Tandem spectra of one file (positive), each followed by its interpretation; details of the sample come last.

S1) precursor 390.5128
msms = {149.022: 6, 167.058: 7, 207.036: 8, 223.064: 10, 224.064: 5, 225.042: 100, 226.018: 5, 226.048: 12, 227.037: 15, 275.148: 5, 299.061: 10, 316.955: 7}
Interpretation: Likely siloxane background ion. Estimated probability 0.95. Observed at 6.7 min.

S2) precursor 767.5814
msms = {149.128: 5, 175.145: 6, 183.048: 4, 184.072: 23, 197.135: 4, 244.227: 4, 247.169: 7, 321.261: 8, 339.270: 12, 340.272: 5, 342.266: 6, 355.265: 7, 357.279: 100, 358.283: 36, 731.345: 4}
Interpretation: Tentatively CC(CCC(=O)OC1CCC2(C)C(CCC3C2CC(O)C2(C)C(C(C)CCC(=O)O)CCC32)C1)C1CCC2C3CCC4CC(O)CCC4(C)C3CC(O)C12C or a related isomer (C48H78O7, [M+H]+). Likely class: Steroids and steroid derivatives. Estimated probability 0.52. Observed at 11.5 min.
Possible structures for C48H78O7 [M+H]+ (probability): CC(CCC(=O)OC1CCC2(C)C(C1)CC(O)C1C2CCC2(C)C(C(C)CCC(=O)O)CCC12)C1CCC2C3C(O)CC4CC(O)CCC4(C)C3CCC12C (0.12); CC(CCC(=O)OC1CCC2(C)C(CCC3C2CC(O)C2(C)C(C(C)CCC(=O)O)CCC32)C1)C1CCC2C3CCC4CC(O)CCC4(C)C3CC(O)C12C (0.08); CC(CCC(=O)O)C1CCC2C3C(O)CC4CC(OC(=O)CCC(C)C5CCC6C7CCC8CC(O)CCC8(C)C7CC(O)C56C)CCC4(C)C3CCC12C (0.03); CC(CCC(=O)OC1CCC2(C)C(C1)CC(O)C1C2CCC2(C)C(C(C)CCC(=O)O)CCC12)C1CCC2C3CC(O)C4CC(O)CCC4(C)C3CCC12C (0.03); CC(CCC(=O)OC1CC2CC(O)CCC2(C)C2CCC3(C)C(C(C)CCC(=O)O)CCC3C12)C1CCC2C3C(O)CC4CC(O)CCC4(C)C3CCC12C (0.03); none of these (0.71)
Peak formulas, by exact mass: 183.048: C5H11O7+; 247.169: C16H23O2+; 321.261: C17H37O5+; 339.270: C24H35O+; 355.265: C24H35O2+; 357.279: C24H37O2+

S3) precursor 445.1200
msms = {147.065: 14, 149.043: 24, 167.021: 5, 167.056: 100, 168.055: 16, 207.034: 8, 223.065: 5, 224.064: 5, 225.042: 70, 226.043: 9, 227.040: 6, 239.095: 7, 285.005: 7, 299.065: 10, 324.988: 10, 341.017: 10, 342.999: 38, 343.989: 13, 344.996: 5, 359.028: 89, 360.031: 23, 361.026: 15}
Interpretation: Likely siloxane background ion. Estimated probability 0.95. Observed at 11.4 min.

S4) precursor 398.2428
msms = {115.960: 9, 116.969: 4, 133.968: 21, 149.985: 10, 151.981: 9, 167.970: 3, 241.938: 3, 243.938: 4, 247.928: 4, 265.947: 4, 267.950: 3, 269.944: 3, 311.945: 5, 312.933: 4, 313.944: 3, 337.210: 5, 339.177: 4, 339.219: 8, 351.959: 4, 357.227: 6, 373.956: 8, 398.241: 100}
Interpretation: Ion formula C21H33N3NaO3+; adduct and structure open. This ion alone may not settle the call. Observed at 4.1 min.

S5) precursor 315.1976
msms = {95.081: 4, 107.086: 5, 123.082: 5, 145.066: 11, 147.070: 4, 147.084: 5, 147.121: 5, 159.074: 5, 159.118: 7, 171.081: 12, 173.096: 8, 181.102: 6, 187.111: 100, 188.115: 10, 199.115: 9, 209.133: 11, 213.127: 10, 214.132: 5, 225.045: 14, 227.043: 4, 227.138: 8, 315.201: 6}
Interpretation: [M+H]+ of C20H26O3; probably CC(C)c1ccc2c(c1)C(=O)CC1C(C)(C(=O)O)CCCC21C or a near isomer. Likely class: Prenol lipids. Estimated probability 0.90. Observed at 5.3 min.
Possible structures for C20H26O3 [M+H]+ (probability): CC(C)c1ccc2c(c1)C(=O)CC1C(C)(C(=O)O)CCCC21C (0.33); CC(C)c1ccc2c(c1)C(=O)CC1C(C)(C)CCCC21C(=O)O (0.06); CC(C)c1ccc2c(c1)C(=O)CC1C(C)(OC=O)CCCC21C (0.05); CC(C)c1ccc2c(c1)CC(=O)C1C(C)(C(=O)O)CCCC21C (0.04); CC(C)c1ccc2c(c1)C(=O)CC1(C)C(C(=O)O)CCCC21C (0.04); none of these (0.48)
Peak formulas, by exact mass: 107.086: C8H11+; 123.082: C8H11O+; 145.066: C10H9O+; 159.118: C12H15+; 171.081: C12H11O+; 173.096: C12H13O+; 181.102: C14H13+; 187.111: C13H15O+; 209.133: C16H17+; 213.127: C15H17O+

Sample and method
Acquired on: maXis
Run type: blank
Study: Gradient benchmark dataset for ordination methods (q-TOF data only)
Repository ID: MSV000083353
